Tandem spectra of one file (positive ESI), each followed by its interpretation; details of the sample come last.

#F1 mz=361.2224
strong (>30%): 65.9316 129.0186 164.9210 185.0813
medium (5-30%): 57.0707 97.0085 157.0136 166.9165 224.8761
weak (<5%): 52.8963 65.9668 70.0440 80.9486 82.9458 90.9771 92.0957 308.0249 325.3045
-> [M+H]+ of C18H32O7; a weak lead is Tributyl citrate, CCCCOC(=O)CC(O)(CC(=O)OCCCC)C(=O)OCCCC or something close to it. This ion alone may not settle the call. (p = 0.53). Retention 2.0 min. Collision energy 27.5.

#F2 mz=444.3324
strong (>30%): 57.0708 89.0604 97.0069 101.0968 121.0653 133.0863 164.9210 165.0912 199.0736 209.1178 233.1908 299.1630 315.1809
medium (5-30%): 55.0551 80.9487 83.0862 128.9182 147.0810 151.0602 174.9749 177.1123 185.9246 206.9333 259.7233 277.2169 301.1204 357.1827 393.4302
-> [M+NH4]+ of C24H42O6; a weak lead is CC(C)(C)CC(C)(C)c1ccc(OCCOCCOCCOCCOCCO)cc1 or something close to it. This scan alone may not settle the call. (p = 0.51) The spectrum may be mixed. Retention 2.0 min. Collision energy 27.5.
Possible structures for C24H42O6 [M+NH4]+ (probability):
  CC(C)(C)CC(C)(C)c1ccc(OCCOCCOCCOCCOCCO)cc1 (0.39)
  none of these (0.61)

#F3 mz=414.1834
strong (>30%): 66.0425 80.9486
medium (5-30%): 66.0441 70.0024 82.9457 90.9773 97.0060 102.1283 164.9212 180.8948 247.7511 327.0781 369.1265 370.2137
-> Mass differences fit C2H7N to 369.1265. By mass alone: 102.1283 C6H16N+. Retention 2.0 min. Collision energy 27.5.

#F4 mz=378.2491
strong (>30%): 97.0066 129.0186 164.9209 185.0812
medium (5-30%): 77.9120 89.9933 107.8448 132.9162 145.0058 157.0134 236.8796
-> Assigned ions: 185.0812 C9H13O4+, 157.0134 C6H5O5+, 129.0186 C5H5O4+. Likely Tributyl citrate, CCCCOC(=O)CC(O)(CC(=O)OCCCC)C(=O)OCCCC or a close isomer (C18H32O7, [M+NH4]+). Likely class: Carboxylic acids and derivatives. (p = 0.88). Retention 2.0 min. Collision energy 27.5.
Possible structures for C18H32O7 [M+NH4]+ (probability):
  Tributyl citrate, CCCCOC(=O)CC(O)(CC(=O)OCCCC)C(=O)OCCCC (0.33)
  tris(2-methylpropyl) 2-hydroxypropane-1,2,3-tricarboxylate, CC(C)COC(=O)CC(O)(CC(=O)OCC(C)C)C(=O)OCC(C)C (0.10)
  tributyl 1-hydroxypropane-1,2,3-tricarboxylate, CCCCOC(=O)CC(C(=O)OCCCC)C(O)C(=O)OCCCC (0.05)
  dibutyl 2-(1-butylperoxyethenyl)-2-hydroxybutanedioate, C=C(OOCCCC)C(O)(CC(=O)OCCCC)C(=O)OCCCC (0.04)
  none of these (0.48)

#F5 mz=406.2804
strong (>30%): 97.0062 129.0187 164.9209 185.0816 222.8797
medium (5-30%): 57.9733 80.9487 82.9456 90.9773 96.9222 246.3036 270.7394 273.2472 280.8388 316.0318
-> Main product ions: 185.0816 C9H13O4+, 129.0187 C5H5O4+. Best ion formula, uncertain: C20H40NO7+. Much of the strong signal is not assigned to this ion. Retention 1.9 min. Collision energy 27.5.

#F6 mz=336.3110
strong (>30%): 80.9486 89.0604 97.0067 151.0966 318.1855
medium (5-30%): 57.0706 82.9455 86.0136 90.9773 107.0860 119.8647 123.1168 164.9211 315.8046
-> Main product ions: 151.0966 C6H15O4+, 123.1168 C9H15+, 107.0860 C8H11+, 57.0706 C4H9+. Ion formula C18H42NO4+; adduct and structure open. Retention 2.0 min. Collision energy 27.5.

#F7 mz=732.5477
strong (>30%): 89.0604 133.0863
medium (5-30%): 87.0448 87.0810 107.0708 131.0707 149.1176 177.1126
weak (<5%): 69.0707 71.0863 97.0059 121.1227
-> Fragments: 177.1126 C8H17O4+, 133.0863 C6H13O3+, 89.0604 C4H9O2+. [M+NH4]+ of C36H74O13; a weak lead is CCCCCCCCCCCCOCCOCCOCCOCCOCCOCCOCCOCCOCCOCCOCCOCCO or something close to it. Likely class: Organooxygen compounds. (p = 0.50). Retention 2.0 min. Collision energy 27.5.
Possible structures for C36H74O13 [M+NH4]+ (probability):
  CCCCCCCCCCCCOCCOCCOCCOCCOCCOCCOCCOCCOCCOCCOCCOCCO (0.50)
  none of these (0.50)

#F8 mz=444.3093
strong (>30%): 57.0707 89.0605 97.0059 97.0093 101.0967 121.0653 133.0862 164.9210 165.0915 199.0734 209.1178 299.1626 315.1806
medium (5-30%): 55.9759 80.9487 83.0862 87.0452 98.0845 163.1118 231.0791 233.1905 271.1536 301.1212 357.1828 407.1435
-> Best ion formula, uncertain: C20H47NO7P+. This scan alone may not settle the call. (p = 0.86). Retention 1.9 min. Collision energy 27.5.

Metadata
Sample origin: Homo sapiens
Acquired on: Thermo Q Exactive Orbitrap
Study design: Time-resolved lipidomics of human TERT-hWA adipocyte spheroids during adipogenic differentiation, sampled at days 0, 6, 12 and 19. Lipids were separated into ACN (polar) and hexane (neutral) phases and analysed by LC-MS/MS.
Sample metadata: strain: TERT-hWA; time: day 0; treatment: adipogenic differentiation cocktail; extract: hexane phase; material: Adipocyte spheroids; method: hexane phase; reversed phase C18; positive mode
Data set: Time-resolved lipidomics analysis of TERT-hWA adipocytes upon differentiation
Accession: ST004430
